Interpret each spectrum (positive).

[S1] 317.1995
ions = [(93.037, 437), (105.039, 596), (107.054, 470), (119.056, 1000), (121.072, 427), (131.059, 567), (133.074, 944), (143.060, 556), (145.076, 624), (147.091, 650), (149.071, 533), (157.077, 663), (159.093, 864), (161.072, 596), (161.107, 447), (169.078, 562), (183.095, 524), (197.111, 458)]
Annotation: Low-mass fragments fit 161.107 C10H13N2+, 145.076 C9H9N2+, 143.060 C9H7N2+. RT 2.4 min.

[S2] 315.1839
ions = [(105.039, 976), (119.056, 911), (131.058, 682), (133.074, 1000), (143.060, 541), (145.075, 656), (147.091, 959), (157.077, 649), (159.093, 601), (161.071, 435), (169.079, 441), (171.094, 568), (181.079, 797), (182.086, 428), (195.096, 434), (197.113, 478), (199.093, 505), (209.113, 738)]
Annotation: Low-mass fragments fit 147.091 C9H11N2+, 143.060 C9H7N2+. RT 2.8 min.

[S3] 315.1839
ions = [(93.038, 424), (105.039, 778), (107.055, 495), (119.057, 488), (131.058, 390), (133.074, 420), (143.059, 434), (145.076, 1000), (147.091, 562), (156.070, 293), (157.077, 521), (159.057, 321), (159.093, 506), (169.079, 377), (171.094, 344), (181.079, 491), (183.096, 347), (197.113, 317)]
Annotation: Low-mass fragments fit 157.077 C10H9N2+, 147.091 C9H11N2+, 145.076 C9H9N2+. RT 2.0 min.

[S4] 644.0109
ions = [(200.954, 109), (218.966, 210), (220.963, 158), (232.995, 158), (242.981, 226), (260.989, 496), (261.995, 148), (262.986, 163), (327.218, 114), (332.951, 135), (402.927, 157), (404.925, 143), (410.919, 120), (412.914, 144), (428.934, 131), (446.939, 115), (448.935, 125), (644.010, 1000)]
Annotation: Likely inorganic or metal-containing ion. (p = 0.65). RT 0.2 min.

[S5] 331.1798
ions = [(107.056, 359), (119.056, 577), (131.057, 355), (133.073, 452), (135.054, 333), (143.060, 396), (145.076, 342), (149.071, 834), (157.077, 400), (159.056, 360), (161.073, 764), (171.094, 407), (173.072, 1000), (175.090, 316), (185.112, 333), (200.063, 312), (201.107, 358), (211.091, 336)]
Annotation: Low-mass fragments fit 157.077 C10H9N2+, 145.076 C9H9N2+. RT 0.8 min.

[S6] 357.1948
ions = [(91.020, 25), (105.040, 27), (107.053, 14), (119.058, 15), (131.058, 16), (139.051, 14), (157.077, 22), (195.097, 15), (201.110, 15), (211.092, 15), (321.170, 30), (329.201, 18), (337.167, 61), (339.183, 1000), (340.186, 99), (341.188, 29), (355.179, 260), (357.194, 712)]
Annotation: Candidate ion formulas, none certain: C17H30N2O4P+, score 0.45. Precursor loses H2O to 339.183. RT 1.7 min.

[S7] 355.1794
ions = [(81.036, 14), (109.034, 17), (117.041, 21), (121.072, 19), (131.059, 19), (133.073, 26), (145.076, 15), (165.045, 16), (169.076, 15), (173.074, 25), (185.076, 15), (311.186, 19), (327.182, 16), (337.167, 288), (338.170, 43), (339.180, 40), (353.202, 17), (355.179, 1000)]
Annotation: Candidate ion formulas, none certain: C17H28N2O4P+, score 0.38. Low-mass fragments fit 145.076 C9H9N2+. RT 2.9 min.

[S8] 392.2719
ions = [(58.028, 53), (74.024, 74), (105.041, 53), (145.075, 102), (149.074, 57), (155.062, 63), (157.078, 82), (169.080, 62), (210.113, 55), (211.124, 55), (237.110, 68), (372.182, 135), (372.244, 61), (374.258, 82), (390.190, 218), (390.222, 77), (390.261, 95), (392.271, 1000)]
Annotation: Low-mass fragments fit 74.024 C2H4NO2+. RT 0.4 min.

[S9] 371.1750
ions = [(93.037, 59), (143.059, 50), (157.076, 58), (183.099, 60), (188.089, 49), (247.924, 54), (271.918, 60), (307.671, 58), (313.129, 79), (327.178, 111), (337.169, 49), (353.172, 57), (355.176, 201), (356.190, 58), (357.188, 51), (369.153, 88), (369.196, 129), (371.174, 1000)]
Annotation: Best ion formula, uncertain: C19H24ClN6+. Another ion of the same compound would help confirm this. RT 1.4 min.

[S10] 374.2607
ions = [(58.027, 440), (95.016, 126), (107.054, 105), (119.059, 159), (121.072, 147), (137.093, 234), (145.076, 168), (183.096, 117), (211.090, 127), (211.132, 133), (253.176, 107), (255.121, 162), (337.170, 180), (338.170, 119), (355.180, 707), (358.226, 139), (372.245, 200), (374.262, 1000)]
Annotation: Low-mass fragments fit 145.076 C9H9N2+. RT 0.5 min.

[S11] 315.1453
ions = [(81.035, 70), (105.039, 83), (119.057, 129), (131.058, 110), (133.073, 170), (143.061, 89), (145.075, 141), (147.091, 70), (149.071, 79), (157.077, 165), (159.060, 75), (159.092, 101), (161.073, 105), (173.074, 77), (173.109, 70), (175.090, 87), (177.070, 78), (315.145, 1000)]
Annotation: Low-mass fragments fit 159.092 C10H11N2+, 147.091 C9H11N2+, 143.061 C9H7N2+. RT 1.0 min.

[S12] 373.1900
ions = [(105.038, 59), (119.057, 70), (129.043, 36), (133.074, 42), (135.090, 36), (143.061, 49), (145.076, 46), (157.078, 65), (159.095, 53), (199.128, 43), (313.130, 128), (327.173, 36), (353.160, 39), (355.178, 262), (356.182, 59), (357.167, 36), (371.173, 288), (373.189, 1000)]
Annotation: Precursor loses H2O to 355.178. Low-mass fragments fit 145.076 C9H9N2+, 143.061 C9H7N2+. RT 2.9 min.

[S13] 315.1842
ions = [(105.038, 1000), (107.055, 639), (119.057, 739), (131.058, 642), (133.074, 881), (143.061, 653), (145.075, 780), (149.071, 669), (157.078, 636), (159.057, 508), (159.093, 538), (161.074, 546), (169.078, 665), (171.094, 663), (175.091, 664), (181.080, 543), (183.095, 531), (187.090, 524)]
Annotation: Low-mass fragments fit 143.061 C9H7N2+. RT 1.3 min.

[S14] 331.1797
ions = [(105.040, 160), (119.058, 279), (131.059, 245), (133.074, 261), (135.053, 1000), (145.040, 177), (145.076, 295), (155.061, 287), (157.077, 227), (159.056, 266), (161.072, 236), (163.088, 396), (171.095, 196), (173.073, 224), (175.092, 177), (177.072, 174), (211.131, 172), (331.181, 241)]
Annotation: Low-mass fragments fit 155.061 C10H7N2+, 145.076 C9H9N2+. RT 2.7 min.

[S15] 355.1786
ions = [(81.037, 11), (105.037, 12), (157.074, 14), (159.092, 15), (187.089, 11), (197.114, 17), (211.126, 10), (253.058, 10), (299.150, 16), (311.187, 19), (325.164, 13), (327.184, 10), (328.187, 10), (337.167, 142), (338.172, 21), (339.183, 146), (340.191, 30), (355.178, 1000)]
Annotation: Candidate ion formulas, none certain: C17H28N2O4P+, score 0.75; C18H28ClN2O3+, score 0.08. The first would be C17H27N2O4P as [M+H]+. If C17H28N2O4P+: main product ions: 337.167 C17H26N2O3P+, 327.184 C16H28N2O3P+, 159.092 C10H11N2+, 157.074 C3H14N2O3P+. Precursor loses H2O to 337.167, CO2 to 311.187. RT 1.6 min.

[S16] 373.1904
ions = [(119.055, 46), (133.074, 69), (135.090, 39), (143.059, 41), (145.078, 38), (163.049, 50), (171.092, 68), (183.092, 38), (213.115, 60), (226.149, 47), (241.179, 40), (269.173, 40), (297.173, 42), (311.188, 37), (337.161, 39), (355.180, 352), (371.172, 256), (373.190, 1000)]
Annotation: Precursor loses H2O to 355.180. RT 1.9 min.

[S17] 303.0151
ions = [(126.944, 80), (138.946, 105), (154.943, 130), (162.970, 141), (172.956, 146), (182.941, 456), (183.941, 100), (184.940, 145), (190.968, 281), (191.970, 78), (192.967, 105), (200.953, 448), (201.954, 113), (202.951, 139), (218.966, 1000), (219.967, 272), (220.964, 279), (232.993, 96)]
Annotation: Likely inorganic or metal-containing ion. (p = 0.80). RT 0.2 min.

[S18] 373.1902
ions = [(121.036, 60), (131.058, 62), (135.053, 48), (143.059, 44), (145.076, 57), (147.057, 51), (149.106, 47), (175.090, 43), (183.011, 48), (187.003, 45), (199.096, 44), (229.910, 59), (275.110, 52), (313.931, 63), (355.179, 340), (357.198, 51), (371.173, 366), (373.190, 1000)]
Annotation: Precursor loses H2O to 355.179. Low-mass fragments fit 145.076 C9H9N2+. RT 1.5 min.

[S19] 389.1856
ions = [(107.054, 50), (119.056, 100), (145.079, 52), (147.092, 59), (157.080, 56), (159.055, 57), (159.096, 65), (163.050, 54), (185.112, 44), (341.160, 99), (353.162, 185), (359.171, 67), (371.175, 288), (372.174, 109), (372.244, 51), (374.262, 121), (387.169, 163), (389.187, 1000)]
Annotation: Precursor loses H2O to 371.175. RT 0.4 min.

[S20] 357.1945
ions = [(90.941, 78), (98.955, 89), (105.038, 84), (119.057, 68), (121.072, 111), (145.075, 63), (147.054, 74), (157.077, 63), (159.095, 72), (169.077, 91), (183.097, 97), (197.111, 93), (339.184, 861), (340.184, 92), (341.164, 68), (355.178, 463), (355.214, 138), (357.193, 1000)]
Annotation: Candidate ion formulas, none certain: C17H30N2O4P+, score 0.75. The first would be C17H29N2O4P as [M+H]+. If C17H30N2O4P+: main product ions: 341.164 C16H26N2O4P+, 339.184 C17H28N2O3P+, 145.075 C9H9N2+. Precursor loses H2O to 339.184. RT 2.4 min.

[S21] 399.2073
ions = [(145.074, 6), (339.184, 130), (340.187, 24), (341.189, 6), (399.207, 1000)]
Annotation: Best ion formula, uncertain: C26H27N2O2+. This scan alone may not settle the call. RT 1.6 min.

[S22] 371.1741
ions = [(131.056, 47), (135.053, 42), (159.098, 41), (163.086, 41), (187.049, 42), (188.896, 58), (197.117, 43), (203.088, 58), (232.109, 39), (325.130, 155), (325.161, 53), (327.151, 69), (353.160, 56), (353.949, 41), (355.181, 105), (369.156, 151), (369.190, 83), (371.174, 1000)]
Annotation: Not annotated. RT 2.6 min.

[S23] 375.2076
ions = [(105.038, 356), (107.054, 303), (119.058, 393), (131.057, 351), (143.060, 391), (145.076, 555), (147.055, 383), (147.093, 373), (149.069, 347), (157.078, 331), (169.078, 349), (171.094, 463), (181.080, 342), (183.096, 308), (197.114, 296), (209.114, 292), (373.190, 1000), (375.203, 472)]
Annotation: Low-mass fragments fit 145.076 C9H9N2+, 143.060 C9H7N2+. RT 2.8 min.

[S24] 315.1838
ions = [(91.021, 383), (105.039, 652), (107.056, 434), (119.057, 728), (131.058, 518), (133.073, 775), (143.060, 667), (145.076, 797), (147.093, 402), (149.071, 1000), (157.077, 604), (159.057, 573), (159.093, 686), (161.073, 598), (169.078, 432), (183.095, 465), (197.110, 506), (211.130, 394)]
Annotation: Low-mass fragments fit 145.076 C9H9N2+, 143.060 C9H7N2+. RT 0.4 min.

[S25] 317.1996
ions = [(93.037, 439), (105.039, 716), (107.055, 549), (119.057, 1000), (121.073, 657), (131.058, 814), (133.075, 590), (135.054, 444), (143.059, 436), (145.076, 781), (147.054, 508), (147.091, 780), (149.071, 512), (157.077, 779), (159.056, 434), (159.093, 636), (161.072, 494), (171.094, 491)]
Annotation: Low-mass fragments fit 145.076 C9H9N2+. RT 0.8 min.

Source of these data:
Organism: Sarcophyton glaucum
Instrument: maXis
Genotype: clade F
Material: soft coral tissue, dried
Latitude and longitude as deposited: 7.54 N, 134.47 E
Extract: dichloromethane-methanol (1:1)
Method: C18 reverse phase, ESI positive, maXis
Project: Sarcophyton coral samples from Palau
Tags: coral
Accession: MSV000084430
